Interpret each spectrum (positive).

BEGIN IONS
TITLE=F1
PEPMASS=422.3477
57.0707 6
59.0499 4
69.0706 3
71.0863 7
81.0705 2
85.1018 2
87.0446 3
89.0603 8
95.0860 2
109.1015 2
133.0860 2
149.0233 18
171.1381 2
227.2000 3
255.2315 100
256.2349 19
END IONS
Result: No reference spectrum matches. No formula scored well. Fragments with one fitting formula: 89.0603 C4H9O2+, 71.0863 C5H11+, 57.0707 C4H9+. tR 2136 s.

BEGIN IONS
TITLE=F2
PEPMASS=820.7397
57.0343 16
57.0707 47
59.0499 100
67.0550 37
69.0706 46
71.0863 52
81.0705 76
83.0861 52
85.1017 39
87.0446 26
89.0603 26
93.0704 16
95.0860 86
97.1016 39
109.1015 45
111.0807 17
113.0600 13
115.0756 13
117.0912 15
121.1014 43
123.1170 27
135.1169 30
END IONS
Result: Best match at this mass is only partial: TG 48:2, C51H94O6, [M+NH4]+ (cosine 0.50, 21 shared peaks). No formula scored well. Fragments with one fitting formula: 135.1169 C10H15+, 123.1170 C9H15+, 121.1014 C9H13+, 113.0600 C6H9O2+, 111.0807 C7H11O+, 109.1015 C8H13+, 97.1016 C7H13+, 95.0860 C7H11+, 93.0704 C7H9+, 89.0603 C4H9O2+, 87.0446 C4H7O2+, 85.1017 C6H13+, 83.0861 C6H11+, 81.0705 C6H9+, 71.0863 C5H11+, 69.0706 C5H9+, 67.0550 C5H7+, 59.0499 C3H7O+, 57.0707 C4H9+, 57.0343 C3H5O+. Possible markers: 89.0603 (polyethylene glycol unit). tR 2136 s.

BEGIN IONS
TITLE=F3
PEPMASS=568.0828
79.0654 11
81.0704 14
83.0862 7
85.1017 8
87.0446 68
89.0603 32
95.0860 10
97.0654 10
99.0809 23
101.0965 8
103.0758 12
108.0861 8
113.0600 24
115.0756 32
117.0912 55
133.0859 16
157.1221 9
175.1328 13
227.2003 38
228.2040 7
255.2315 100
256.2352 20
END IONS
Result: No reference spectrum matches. No formula scored well. Fragments with one fitting formula: 117.0912 C6H13O2+, 115.0756 C6H11O2+, 113.0600 C6H9O2+, 103.0758 C5H11O2+, 101.0965 C6H13O+, 99.0809 C6H11O+, 97.0654 C6H9O+, 95.0860 C7H11+, 89.0603 C4H9O2+, 87.0446 C4H7O2+, 85.1017 C6H13+, 83.0862 C6H11+, 81.0704 C6H9+. Possible markers: 89.0603 (polyethylene glycol unit). tR 2136 s.

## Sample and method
Organism: Theonella swinhoei
Instrument: Q Exactive
Preparation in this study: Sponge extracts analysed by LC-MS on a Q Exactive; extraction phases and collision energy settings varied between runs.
Title: Theonella swinhoei (white chemotype)
Accession: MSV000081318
